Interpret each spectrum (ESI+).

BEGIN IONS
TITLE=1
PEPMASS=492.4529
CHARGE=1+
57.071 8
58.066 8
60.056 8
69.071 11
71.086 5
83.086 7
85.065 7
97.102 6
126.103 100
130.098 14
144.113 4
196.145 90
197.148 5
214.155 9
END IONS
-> Small ions: 130.098 C5H12N3O+, 126.103 C6H12N3+, 97.102 C7H13+, 85.065 C5H9O+, 83.086 C6H11+, 71.086 C5H11+, 69.071 C5H9+. Eluted at 7.3 min.

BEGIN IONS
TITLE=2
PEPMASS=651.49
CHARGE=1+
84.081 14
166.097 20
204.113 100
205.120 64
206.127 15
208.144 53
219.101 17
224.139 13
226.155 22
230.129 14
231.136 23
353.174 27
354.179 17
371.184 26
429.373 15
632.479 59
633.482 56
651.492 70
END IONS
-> Small ions: 166.097 C8H12N3O+, 84.081 C5H10N+. Eluted at 7.3 min.

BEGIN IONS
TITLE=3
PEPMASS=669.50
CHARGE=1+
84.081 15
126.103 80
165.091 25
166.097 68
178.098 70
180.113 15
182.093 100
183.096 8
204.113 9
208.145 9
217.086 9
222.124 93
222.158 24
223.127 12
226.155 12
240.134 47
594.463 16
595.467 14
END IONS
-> Small ions: 166.097 C8H12N3O+, 126.103 C6H12N3+, 84.081 C5H10N+. Eluted at 7.4 min.

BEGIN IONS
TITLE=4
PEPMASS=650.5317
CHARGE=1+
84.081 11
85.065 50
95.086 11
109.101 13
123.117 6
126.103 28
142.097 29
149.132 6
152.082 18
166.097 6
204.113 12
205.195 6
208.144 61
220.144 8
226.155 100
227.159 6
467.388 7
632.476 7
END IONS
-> Small ions: 152.082 C7H10N3O+, 149.132 C11H17+, 142.097 C6H12N3O+, 126.103 C6H12N3+, 123.117 C9H15+, 109.101 C8H13+, 95.086 C7H11+, 85.065 C5H9O+, 84.081 C5H10N+. Eluted at 7.4 min.

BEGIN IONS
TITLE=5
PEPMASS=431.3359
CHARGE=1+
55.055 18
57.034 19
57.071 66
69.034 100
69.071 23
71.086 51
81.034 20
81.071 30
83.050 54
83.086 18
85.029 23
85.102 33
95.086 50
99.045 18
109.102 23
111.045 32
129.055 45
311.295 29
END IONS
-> Small ions: 129.055 C6H9O3+, 111.045 C6H7O2+, 109.102 C8H13+, 99.045 C5H7O2+, 95.086 C7H11+, 85.102 C6H13+, 85.029 C4H5O2+, 83.086 C6H11+, 83.050 C5H7O+, 81.071 C6H9+, 81.034 C5H5O+. Eluted at 7.4 min.

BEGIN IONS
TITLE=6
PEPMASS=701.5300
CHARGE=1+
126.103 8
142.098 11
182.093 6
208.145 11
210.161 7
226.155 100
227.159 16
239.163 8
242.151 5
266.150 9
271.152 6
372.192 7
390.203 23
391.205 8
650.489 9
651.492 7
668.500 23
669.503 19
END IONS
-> Small ions: 142.098 C6H12N3O+, 126.103 C6H12N3+. Eluted at 7.4 min.

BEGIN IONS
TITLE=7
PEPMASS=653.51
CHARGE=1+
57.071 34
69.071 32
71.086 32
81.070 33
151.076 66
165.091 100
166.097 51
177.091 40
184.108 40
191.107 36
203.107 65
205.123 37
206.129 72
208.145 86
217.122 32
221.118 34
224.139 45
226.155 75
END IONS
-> Small ions: 166.097 C8H12N3O+, 81.070 C6H9+, 71.086 C5H11+, 69.071 C5H9+. Eluted at 7.4 min.

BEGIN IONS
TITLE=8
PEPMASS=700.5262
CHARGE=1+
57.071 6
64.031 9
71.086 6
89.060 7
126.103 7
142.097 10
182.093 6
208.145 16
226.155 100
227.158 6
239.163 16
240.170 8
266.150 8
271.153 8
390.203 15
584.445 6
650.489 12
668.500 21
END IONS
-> Small ions: 142.097 C6H12N3O+, 126.103 C6H12N3+, 89.060 C4H9O2+, 71.086 C5H11+. Eluted at 7.5 min.

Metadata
Species: Euphorbiaceae
Instrument: Q-Exactive Plus
Preparation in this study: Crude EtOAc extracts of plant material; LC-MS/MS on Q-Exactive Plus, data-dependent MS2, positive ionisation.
Method: Q-Exactive Plus, ddMS2, positive mode
Material: plant crude extract
Setting: New Caledonia
Extract: ethyl acetate
Data set: New Caledonian Euphorbiaceae part2
